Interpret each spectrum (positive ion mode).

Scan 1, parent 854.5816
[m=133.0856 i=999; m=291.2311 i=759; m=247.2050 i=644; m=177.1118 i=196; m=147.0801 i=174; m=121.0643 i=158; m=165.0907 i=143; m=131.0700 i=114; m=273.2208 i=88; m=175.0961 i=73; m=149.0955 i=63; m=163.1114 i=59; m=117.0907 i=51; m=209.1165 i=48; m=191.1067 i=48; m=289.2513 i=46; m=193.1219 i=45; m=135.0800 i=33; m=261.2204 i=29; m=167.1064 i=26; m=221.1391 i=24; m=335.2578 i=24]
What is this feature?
Fragment formulas: 291.2311 C19H31O2+, 247.2050 C17H27O+, 133.0856 C6H13O3+. [M+NH4]+ of C43H80O15; a weak lead is CCCCCCCCCc1ccc(OCCOCCOCCOCCOCCOCCOCCOCCOCCOCCOCCOCCOCCOCCO)cc1 or something close to it. Class: Phenol ethers. Confidence 0.52. Observed at 6.3 min.
Ranked candidates for C43H80O15 [M+NH4]+: 0.23 CCCCCCCCCc1ccc(OCCOCCOCCOCCOCCOCCOCCOCCOCCOCCOCCOCCOCCOCCO)cc1; 0.04 CCC(C)CCC(CC)c1ccc(OCCOCCOCCOCCOCCOCCOCCOCCOCCOCCOCCOCCOCCOCCO)cc1; 0.03 CCCCCCC(C)(C)c1ccc(OCCOCCOCCOCCOCCOCCOCCOCCOCCOCCOCCOCCOCCOCCO)cc1; 0.70 something else

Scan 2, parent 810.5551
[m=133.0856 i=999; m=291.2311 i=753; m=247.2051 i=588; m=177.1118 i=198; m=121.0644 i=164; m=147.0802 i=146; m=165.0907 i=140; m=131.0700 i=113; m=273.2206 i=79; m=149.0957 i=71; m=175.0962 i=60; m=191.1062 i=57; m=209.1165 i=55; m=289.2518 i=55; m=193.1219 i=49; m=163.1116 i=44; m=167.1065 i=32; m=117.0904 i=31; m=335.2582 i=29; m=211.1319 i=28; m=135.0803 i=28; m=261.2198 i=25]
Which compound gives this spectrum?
[M+NH4]+ of C41H76O14; a weak lead is CCCCCCCCCc1ccc(OCCOCCOCCOCCOCCOCCOCCOCCOCCOCCOCCOCCOCCO)cc1 or something close to it. Class: Phenol ethers. Confidence 0.53. Observed at 6.3 min.
Ranked candidates for C41H76O14 [M+NH4]+: 0.38 CCCCCCCCCc1ccc(OCCOCCOCCOCCOCCOCCOCCOCCOCCOCCOCCOCCOCCO)cc1; 0.06 CCC(C)CCC(CC)c1ccc(OCCOCCOCCOCCOCCOCCOCCOCCOCCOCCOCCOCCOCCO)cc1; 0.05 CCCCCCC(C)(C)c1ccc(OCCOCCOCCOCCOCCOCCOCCOCCOCCOCCOCCOCCOCCO)cc1; 0.04 CCCCCC(C)(CC)c1ccc(OCCOCCOCCOCCOCCOCCOCCOCCOCCOCCOCCOCCOCCO)cc1; 0.47 something else

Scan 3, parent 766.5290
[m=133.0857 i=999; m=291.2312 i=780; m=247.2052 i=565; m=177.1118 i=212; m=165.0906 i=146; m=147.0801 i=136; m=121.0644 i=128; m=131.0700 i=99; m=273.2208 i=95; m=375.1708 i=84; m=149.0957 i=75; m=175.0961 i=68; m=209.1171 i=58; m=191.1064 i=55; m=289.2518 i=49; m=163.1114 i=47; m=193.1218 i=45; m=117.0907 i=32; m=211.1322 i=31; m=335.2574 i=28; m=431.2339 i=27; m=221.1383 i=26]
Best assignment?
Peaks explained: 291.2312 C19H31O2+, 247.2052 C17H27O+, 177.1118 C8H17O4+, 165.0906 C10H13O2+, 147.0801 C10H11O+, 133.0857 C6H13O3+. [M+NH4]+ of C39H72O13; a weak lead is CCCCCCCCCc1ccc(OCCOCCOCCOCCOCCOCCOCCOCCOCCOCCOCCOCCO)cc1 or something close to it. Class: Phenol ethers. Confidence 0.53. Observed at 6.4 min.
Ranked candidates for C39H72O13 [M+NH4]+: 0.36 CCCCCCCCCc1ccc(OCCOCCOCCOCCOCCOCCOCCOCCOCCOCCOCCOCCO)cc1; 0.04 CCC(C)CCC(CC)c1ccc(OCCOCCOCCOCCOCCOCCOCCOCCOCCOCCOCCOCCO)cc1; 0.03 CCCCCCC(C)(C)c1ccc(OCCOCCOCCOCCOCCOCCOCCOCCOCCOCCOCCOCCO)cc1; 0.57 something else

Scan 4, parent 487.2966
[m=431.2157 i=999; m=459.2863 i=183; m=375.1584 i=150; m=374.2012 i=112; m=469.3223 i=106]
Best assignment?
Composition C29H44O4P+; not identified further. This scan alone may not settle the call. Much of the strong signal is not assigned to this ion. Observed at 6.4 min.

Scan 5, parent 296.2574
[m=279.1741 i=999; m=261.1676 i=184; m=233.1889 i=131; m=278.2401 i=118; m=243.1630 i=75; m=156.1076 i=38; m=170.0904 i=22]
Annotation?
Composition C18H34NO2+; not identified further. This scan alone may not settle the call. Much of the strong signal is not assigned to this ion. Observed at 6.6 min.

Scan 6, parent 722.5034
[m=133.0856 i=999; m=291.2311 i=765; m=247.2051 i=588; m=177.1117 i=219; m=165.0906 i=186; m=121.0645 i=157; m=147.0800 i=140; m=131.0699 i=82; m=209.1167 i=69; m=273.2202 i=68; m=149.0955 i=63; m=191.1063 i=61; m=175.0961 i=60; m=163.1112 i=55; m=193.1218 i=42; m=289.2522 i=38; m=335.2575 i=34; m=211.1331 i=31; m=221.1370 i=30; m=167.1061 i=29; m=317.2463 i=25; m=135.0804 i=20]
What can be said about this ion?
Fragments: 291.2311 C19H31O2+, 247.2051 C17H27O+, 177.1117 C8H17O4+, 133.0856 C6H13O3+. [M+NH4]+ of C37H68O12; a weak lead is CCCCCCCCCc1ccc(OCCOCCOCCOCCOCCOCCOCCOCCOCCOCCOCCO)cc1 or something close to it. Class: Phenol ethers. Confidence 0.53. Observed at 6.6 min.
Ranked candidates for C37H68O12 [M+NH4]+: 0.39 CCCCCCCCCc1ccc(OCCOCCOCCOCCOCCOCCOCCOCCOCCOCCOCCO)cc1; 0.05 CCCCCCC(C)(C)c1ccc(OCCOCCOCCOCCOCCOCCOCCOCCOCCOCCOCCO)cc1; 0.05 CCC(C)CCC(CC)c1ccc(OCCOCCOCCOCCOCCOCCOCCOCCOCCOCCOCCO)cc1; 0.04 CCCCCC(C)(CC)c1ccc(OCCOCCOCCOCCOCCOCCOCCOCCOCCOCCOCCO)cc1; 0.47 something else

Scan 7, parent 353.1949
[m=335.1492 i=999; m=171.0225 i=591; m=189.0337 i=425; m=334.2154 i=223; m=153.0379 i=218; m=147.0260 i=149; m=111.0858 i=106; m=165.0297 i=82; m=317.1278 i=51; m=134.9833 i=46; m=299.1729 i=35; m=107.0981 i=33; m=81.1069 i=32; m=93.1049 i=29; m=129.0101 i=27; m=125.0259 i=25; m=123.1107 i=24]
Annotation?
Composition C19H29O6+; not identified further. This scan alone may not settle the call. Much of the strong signal is not assigned to this ion. Observed at 6.6 min.

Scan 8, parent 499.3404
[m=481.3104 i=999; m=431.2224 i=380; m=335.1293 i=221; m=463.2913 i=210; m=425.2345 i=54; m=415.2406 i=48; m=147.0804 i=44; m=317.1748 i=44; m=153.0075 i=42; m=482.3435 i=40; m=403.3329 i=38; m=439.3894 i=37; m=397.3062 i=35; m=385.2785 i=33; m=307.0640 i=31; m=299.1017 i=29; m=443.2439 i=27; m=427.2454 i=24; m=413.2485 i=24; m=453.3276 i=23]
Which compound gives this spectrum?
Ion formula probably C31H47O5+. This scan alone may not settle the call. Much of the strong signal is not assigned to this ion. Observed at 6.6 min.

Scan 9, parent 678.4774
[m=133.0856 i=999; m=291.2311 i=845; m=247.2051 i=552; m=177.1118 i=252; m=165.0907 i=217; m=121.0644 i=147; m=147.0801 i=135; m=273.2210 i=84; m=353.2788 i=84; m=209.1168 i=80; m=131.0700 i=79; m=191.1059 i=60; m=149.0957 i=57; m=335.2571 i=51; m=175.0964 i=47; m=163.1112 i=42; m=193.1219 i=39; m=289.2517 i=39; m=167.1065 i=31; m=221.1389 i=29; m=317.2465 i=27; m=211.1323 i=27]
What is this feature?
Main product ions: 291.2311 C19H31O2+, 247.2051 C17H27O+, 133.0856 C6H13O3+. [M+NH4]+ of C35H64O11; a weak lead is CCCCCCCCCc1ccc(OCCOCCOCCOCCOCCOCCOCCOCCOCCOCCO)cc1 or something close to it. Class: Phenol ethers. Confidence 0.53. Observed at 6.6 min.
Ranked candidates for C35H64O11 [M+NH4]+: 0.34 CCCCCCCCCc1ccc(OCCOCCOCCOCCOCCOCCOCCOCCOCCOCCO)cc1; 0.06 CC(C)CC(C)CC(C)c1ccc(OCCOCCOCCOCCOCCOCCOCCOCCOCCOCCO)cc1; 0.06 CCC(C)CCC(CC)c1ccc(OCCOCCOCCOCCOCCOCCOCCOCCOCCOCCO)cc1; 0.04 CCCCCCC(C)(C)c1ccc(OCCOCCOCCOCCOCCOCCOCCOCCOCCOCCO)cc1; 0.03 CC(C)CCCCCCc1ccc(OCCOCCOCCOCCOCCOCCOCCOCCOCCOCCO)cc1; 0.47 something else

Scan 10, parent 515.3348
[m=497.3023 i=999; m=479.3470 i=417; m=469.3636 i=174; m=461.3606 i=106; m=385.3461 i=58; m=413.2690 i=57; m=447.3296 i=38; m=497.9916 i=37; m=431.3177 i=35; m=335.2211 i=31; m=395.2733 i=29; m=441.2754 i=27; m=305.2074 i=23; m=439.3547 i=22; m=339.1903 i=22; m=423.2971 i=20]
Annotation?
Composition C31H47O6+; not identified further. This scan alone may not settle the call. Much of the strong signal is not assigned to this ion. Observed at 6.6 min.

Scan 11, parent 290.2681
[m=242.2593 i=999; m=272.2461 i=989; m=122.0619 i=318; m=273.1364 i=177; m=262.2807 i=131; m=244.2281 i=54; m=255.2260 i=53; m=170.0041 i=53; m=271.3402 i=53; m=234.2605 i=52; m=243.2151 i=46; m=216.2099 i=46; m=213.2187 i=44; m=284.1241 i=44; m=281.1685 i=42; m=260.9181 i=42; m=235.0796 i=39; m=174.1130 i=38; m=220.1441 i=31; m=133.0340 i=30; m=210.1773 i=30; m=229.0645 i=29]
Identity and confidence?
Ion formula probably C16H36NO3+. Much of the strong signal is not assigned to this ion. Observed at 6.6 min.

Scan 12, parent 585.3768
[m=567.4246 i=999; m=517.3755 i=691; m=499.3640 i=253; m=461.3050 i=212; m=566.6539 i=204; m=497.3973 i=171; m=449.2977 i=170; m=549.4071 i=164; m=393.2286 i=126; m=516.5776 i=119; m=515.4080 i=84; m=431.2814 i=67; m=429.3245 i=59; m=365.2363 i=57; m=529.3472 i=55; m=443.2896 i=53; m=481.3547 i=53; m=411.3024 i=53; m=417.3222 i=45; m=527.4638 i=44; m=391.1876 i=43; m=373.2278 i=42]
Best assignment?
Composition C35H53O7+; not identified further. This scan alone may not settle the call. Much of the strong signal is not assigned to this ion. Observed at 6.7 min.

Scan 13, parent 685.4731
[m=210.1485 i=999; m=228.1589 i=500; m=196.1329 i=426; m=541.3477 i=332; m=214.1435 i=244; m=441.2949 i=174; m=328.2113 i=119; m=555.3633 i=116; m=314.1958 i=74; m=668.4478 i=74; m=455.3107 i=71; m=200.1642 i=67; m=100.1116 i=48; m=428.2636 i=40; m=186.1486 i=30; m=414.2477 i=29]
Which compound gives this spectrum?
Likely formula C35H61N3O9 ([M+NH4]+, ion C35H65N4O9+). Class: Peptidomimetics. Confidence 0.97. Observed at 6.7 min.
Ranked candidates for C35H61N3O9 [M+NH4]+: 0.10 Enniatin A1, CCC(C)C1C(=O)OC(C(C)C)C(=O)N(C)C(C(C)CC)C(=O)OC(C(C)C)C(=O)N(C)C(C(C)C)C(=O)OC(C(C)C)C(=O)N1C; 0.03 CCC(C)C1C(=O)OC(C(C)C)C(=O)N(C)C(CC(C)C)C(=O)OC(C(C)C)C(=O)N(C)C(C(C)C)C(=O)OC(C(C)C)C(=O)N1C; 0.87 something else

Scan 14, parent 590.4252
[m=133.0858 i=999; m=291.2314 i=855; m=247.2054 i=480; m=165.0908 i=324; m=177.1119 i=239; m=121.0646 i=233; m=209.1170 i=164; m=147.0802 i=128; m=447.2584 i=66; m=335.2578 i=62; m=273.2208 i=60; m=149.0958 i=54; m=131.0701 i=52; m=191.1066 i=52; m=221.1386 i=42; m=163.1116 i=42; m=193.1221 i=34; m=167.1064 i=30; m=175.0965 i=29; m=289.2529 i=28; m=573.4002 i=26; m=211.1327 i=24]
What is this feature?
[M+NH4]+ of C31H56O9; a weak lead is CCCCCCCCCc1ccc(OCCOCCOCCOCCOCCOCCOCCOCCO)cc1 or something close to it. Confidence 0.52. Observed at 6.7 min.
Ranked candidates for C31H56O9 [M+NH4]+: 0.32 CCCCCCCCCc1ccc(OCCOCCOCCOCCOCCOCCOCCOCCO)cc1; 0.06 CCCCCCC(C)(C)c1ccc(OCCOCCOCCOCCOCCOCCOCCOCCO)cc1; 0.04 CCC(C)CCC(CC)c1ccc(OCCOCCOCCOCCOCCOCCOCCOCCO)cc1; 0.04 CCCCC(CCCC)c1ccc(OCCOCCOCCOCCOCCOCCOCCOCCO)cc1; 0.03 CCCCCC(C)(CC)c1ccc(OCCOCCOCCOCCOCCOCCOCCOCCO)cc1; 0.51 something else

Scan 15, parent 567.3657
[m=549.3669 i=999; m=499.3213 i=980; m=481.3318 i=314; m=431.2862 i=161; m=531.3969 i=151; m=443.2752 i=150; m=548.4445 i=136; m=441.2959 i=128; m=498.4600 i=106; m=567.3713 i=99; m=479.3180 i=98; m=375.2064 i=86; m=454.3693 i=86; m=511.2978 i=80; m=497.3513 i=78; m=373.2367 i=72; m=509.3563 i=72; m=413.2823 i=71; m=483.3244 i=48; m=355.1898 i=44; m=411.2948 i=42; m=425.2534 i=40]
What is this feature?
Composition C35H51O6+; not identified further. This scan alone may not settle the call. Observed at 6.7 min.

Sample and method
Source given for the study: soil microbial community
MS platform: LTQ Orbitrap Velos Pro
Time: 10 min after wet-up
Material: arid grassland soil
Method: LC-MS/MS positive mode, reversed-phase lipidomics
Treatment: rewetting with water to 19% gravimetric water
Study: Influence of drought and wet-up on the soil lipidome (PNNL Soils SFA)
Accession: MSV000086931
